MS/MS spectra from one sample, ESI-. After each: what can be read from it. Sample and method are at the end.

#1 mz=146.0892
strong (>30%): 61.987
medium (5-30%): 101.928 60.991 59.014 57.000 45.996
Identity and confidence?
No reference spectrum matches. Formula: undetermined. RT 5.6 min.

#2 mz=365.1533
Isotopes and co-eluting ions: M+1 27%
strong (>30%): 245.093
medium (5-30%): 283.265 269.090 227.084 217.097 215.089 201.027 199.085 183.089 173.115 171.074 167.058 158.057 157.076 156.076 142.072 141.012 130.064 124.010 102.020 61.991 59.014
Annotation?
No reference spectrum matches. Formula: undetermined. Fragments with one fitting formula: 102.020 C3H4NO3-, 59.014 C2H3O2-. RT 5.6 min.

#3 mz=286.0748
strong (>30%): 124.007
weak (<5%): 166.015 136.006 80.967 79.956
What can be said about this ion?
Tentative composition C12H16NO5S-. RT 5.5 min.
Fragment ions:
  124.007 C2H6NO3S-

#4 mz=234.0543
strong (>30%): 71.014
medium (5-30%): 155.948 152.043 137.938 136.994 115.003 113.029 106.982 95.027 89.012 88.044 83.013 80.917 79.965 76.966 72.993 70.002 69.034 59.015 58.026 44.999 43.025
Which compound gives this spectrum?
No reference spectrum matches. Formula candidates: C7H12N3O4S- (score 0.31, explains 57%). Fragments with one fitting formula: 115.003 C4H3O4-, 72.993 C2HO3-, 71.014 C3H3O2-, 59.015 C2H3O2-. RT 5.6 min.

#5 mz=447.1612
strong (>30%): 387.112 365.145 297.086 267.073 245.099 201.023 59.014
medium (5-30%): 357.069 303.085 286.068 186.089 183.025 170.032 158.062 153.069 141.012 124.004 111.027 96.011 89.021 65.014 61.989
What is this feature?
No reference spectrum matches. Formula: undetermined. Fragments with one fitting formula: 96.011 C4H2NO2-, 59.014 C2H3O2-. RT 5.6 min.

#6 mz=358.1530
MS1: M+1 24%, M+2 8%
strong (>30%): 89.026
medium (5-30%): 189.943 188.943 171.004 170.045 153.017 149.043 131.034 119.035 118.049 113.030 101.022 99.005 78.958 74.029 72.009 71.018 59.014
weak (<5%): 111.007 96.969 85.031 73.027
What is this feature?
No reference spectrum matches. Formula: undetermined. Fragments with one fitting formula: 72.009 C2H2NO2-, 59.014 C2H3O2-. RT 5.6 min.

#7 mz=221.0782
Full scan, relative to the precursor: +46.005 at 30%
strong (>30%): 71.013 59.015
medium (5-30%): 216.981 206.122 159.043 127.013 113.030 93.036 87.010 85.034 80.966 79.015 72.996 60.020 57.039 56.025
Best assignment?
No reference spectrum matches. Formula: undetermined. Fragments with one fitting formula: 87.010 C3H3O3-, 71.013 C3H3O2-, 59.015 C2H3O2-. RT 5.6 min.

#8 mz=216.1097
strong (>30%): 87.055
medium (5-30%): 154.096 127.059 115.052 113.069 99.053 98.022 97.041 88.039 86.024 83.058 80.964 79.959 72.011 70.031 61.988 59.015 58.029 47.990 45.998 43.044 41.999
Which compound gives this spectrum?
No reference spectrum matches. Formula: undetermined. Fragments with one fitting formula: 70.031 C3H4NO-, 59.015 C2H3O2-, 58.029 C2H4NO-. RT 5.6 min.

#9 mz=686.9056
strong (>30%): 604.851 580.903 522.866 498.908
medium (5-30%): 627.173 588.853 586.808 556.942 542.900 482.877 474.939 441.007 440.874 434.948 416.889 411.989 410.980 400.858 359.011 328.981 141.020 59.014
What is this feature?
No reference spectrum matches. Formula: undetermined. Fragments with one fitting formula: 59.014 C2H3O2-. RT 5.6 min.

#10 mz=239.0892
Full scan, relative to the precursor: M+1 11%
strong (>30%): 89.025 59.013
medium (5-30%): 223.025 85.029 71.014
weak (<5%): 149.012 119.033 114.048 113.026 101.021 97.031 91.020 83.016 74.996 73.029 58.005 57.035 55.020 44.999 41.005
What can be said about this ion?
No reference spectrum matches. Formula candidates: C12H15O5- (score 0.34, explains 77%). Fragments with one fitting formula: 89.025 C3H5O3-, 71.014 C3H3O2-, 59.013 C2H3O2-. RT 5.6 min.

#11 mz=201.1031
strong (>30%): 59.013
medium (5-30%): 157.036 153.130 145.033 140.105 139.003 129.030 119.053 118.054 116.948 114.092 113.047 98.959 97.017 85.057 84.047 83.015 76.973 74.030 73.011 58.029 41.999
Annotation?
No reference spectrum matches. Formula: undetermined. Fragments with one fitting formula: 84.047 C4H6NO-. RT 5.6 min.

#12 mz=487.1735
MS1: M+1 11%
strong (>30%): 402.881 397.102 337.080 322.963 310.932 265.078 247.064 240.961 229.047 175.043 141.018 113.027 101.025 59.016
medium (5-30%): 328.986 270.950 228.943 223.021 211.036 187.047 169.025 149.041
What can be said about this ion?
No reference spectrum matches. Formula: undetermined. Fragments with one fitting formula: 169.025 C6H5N2O4-. RT 5.6 min.

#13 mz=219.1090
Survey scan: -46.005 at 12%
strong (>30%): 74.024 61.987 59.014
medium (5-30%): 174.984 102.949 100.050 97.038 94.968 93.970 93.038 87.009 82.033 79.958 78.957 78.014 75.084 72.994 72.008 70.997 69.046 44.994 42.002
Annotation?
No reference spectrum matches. Formula: undetermined. Fragments with one fitting formula: 74.024 C2H4NO2-, 69.046 C3H5N2-. RT 5.6 min.

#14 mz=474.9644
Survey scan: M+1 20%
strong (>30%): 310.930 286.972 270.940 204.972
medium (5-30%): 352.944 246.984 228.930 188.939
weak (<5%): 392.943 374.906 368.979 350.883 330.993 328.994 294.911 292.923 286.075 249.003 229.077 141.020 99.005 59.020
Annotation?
Reads as inorganic or metal-containing ion. RT 5.6 min.

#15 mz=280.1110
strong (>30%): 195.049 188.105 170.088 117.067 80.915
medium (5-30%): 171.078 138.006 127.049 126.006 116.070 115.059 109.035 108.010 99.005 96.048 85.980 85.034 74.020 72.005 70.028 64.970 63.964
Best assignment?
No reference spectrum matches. Formula: undetermined. Fragments with one fitting formula: 117.067 C4H9N2O2-, 96.048 C5H6NO-. RT 5.6 min.

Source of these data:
Source: Haliotis discus hannai
Instrument: ABI Sciex 5600 TripleTOF
Study design: Juvenile Pacific abalone were acclimated at 10 °C or 30 °C for 62 days, then exposed to acute 31 °C heat stress. Hepatopancreas metabolomes were compared before and after heat exposure to study metabolic adaptation to heat.
Treatment: 31 °C acute heat for 3 hours
Acclimation: 30 °C for 62 days
Material: hepatopancreas
Method: negative ion mode, HILIC
Sample: chromatography: HILIC; Acquity UPLC BEH Amide (100 x 2.1mm, 1.7µm)
Data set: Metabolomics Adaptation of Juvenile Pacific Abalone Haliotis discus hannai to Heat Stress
